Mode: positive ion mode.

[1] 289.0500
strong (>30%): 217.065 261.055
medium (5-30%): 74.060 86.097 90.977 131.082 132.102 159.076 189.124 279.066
Ranked ion formulas (unconfirmed): C10H13N2O6S+, score 0.09. Precursor loses CO to 261.055. By mass alone: 159.076 C6H11N2O3+, 131.082 C5H11N2O2+, 86.097 C5H12N+, 74.060 C3H8NO+. Often a marker: 86.097 (leucine or isoleucine immonium); isomers are possible. Eluted at 1.0 min.

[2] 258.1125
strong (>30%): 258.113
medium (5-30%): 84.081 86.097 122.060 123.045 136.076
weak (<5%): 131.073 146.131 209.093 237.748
Best ion formula, uncertain: C15H16NO3+. Estimated probability 0.86. Eluted at 1.0 min.
Fragment ions: 84.081 C5H10N+; 122.060 C7H8NO+; 123.045 C7H7O2+; 131.073 C9H9N+•; 136.076 C8H10NO+; 258.113 C15H16NO3+ (precursor)

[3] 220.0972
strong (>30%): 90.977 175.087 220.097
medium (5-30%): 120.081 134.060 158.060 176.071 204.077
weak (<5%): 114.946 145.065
Ion formula C12H14NO3+; adduct and structure open. This scan alone may not settle the call. Eluted at 1.0 min.

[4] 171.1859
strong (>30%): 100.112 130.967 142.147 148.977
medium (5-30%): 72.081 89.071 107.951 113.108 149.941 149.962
Ion C10H23N2+, likely [M+H]+ of C10H22N2; structure open. Estimated probability 0.86. Eluted at 1.0 min.
Ranked candidates for C10H22N2 [M+H]+: N,N,N',N'-tetraethylethene-1,2-diamine, CCN(C=CN(CC)CC)CC 0.17; something else 0.83
Fragment ions: 72.081 C4H10N+ (loss of C6H13N); 100.112 C6H14N+ (loss of C4H9N); 113.108 C6H13N2+ (loss of C4H10)

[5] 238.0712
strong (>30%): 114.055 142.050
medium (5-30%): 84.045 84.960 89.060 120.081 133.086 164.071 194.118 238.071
[M+H]+ of C11H11NO5; best candidate, uncertain: O=C(CN1C(=O)CCC1C(=O)O)c1ccco1. Likely class: Carboxylic acids and derivatives. Estimated probability 0.66. Eluted at 1.1 min.
Ranked candidates for C11H11NO5 [M+H]+: O=C(CN1C(=O)CCC1C(=O)O)c1ccco1 0.66; something else 0.34
Fragment ions: 84.045 C4H6NO+; 114.055 C5H8NO2+; 120.081 C8H10N+; 142.050 C6H8NO3+ (loss of C5H4O2); 164.071 C9H10NO2+ (loss of C2H2O3); 238.071 C11H12NO5+ (precursor)

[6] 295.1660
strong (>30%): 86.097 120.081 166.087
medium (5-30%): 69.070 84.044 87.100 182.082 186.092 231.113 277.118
Tentatively H-Leu-Tyr-OH, CC(C)CC(N)C(=O)NC(Cc1ccc(O)cc1)C(=O)O or a related isomer (C15H22N2O4, [M+H]+). Likely class: Carboxylic acids and derivatives. Estimated probability 0.54. Eluted at 1.1 min.
Ranked candidates for C15H22N2O4 [M+H]+: H-Leu-Tyr-OH, CC(C)CC(N)C(=O)NC(Cc1ccc(O)cc1)C(=O)O 0.54; Ile-Tyr, CCC(C)C(N)C(=O)NC(Cc1ccc(O)cc1)C(=O)O 0.11; something else 0.35
Fragment ions: 69.070 C5H9+; 84.044 C4H6NO+; 86.097 C5H12N+; 120.081 C8H10N+; 166.087 C9H12NO2+; 182.082 C9H12NO3+; 186.092 C12H12NO+; 231.113 C13H15N2O2+ (loss of C2H8O2)

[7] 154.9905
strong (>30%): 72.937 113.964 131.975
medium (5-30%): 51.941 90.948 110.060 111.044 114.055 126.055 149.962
Likely iron adduct ion: FeC4H7N2O+. Estimated probability 0.97. Eluted at 1.1 min.

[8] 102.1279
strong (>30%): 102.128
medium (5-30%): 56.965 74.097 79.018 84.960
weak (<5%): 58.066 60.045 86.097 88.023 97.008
[M+H]+ of C6H15N; best candidate, uncertain: Triethylamine, CCN(CC)CC. Eluted at 1.1 min.

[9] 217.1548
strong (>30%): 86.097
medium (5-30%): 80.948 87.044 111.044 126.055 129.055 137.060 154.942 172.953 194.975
Best ion formula, uncertain: C10H21N2O3+. Likely class: Carboxylic acids and derivatives. Estimated probability 0.63. Eluted at 1.1 min.
Fragment ions: 86.097 C5H12N+; 87.044 C4H7O2+; 111.044 C6H7O2+; 129.055 C6H9O3+ (loss of C4H12N2)

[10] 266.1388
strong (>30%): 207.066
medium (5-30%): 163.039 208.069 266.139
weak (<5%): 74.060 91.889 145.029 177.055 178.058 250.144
Ion C14H20NO4+, likely [M]+ of C14H20NO4; structure open. Estimated probability 0.88. Eluted at 1.1 min.
Ranked candidates for C14H20NO4 [M]+: Caffeoylcholine, C[N+](C)(C)CCOC(=O)C=Cc1ccc(O)c(O)c1 0.32; something else 0.68
Fragment ions: 163.039 C9H7O3+; 207.066 C11H11O4+ (loss of C3H9N); 266.139 C14H20NO4+ (precursor)

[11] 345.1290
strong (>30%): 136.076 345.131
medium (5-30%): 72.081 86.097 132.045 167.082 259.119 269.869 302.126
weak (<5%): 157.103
Ranked ion formulas (unconfirmed): C14H21N2O8+, score 0.14. By mass alone: 167.082 C8H11N2O2+, 136.076 C8H10NO+, 86.097 C5H12N+, 72.081 C4H10N+. Often a marker: 136.076 (tyrosine immonium), 86.097 (leucine or isoleucine immonium); isomers are possible. Eluted at 1.1 min.

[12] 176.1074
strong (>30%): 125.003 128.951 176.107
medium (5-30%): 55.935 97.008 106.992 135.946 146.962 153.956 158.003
Best ion formula, uncertain: C11H14NO+. This scan alone may not settle the call. Much of the strong signal is not assigned to this ion. Eluted at 1.1 min.

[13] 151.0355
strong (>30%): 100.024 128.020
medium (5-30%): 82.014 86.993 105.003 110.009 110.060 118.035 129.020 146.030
Likely magnesium adduct ion: MgC5H7N2O2+. Estimated probability 0.79. Eluted at 1.2 min.

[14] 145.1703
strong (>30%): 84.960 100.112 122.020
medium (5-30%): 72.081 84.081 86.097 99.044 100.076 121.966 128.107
Ion C8H21N2+, likely [M+H]+ of C8H20N2; structure open. Much of the strong signal is not assigned to this ion. Eluted at 1.2 min.

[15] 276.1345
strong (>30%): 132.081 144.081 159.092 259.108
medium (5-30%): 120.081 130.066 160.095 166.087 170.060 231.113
[M+H]+ of C14H17N3O3; probably tryptophylalanine, CC(NC(=O)C(N)Cc1c[nH]c2ccccc12)C(=O)O or a near isomer. Likely class: Carboxylic acids and derivatives. Estimated probability 0.74. Eluted at 1.2 min.
Ranked candidates for C14H17N3O3 [M+H]+: tryptophylalanine, CC(NC(=O)C(N)Cc1c[nH]c2ccccc12)C(=O)O 0.74; something else 0.26
Fragment ions: 120.081 C8H10N+; 130.066 C9H8N+; 132.081 C9H10N+; 144.081 C10H10N+; 159.092 C10H11N2+; 166.087 C9H12NO2+; 170.060 C11H8NO+; 231.113 C13H15N2O2+ (loss of CH3NO); 259.108 C14H15N2O3+ (loss of NH3)

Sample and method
Source: Homo sapiens
Instrument: Q Exactive
Preparation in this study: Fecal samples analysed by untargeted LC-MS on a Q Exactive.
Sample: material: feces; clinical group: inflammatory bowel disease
Project: IBD Stool Samples Metabolomics
Repository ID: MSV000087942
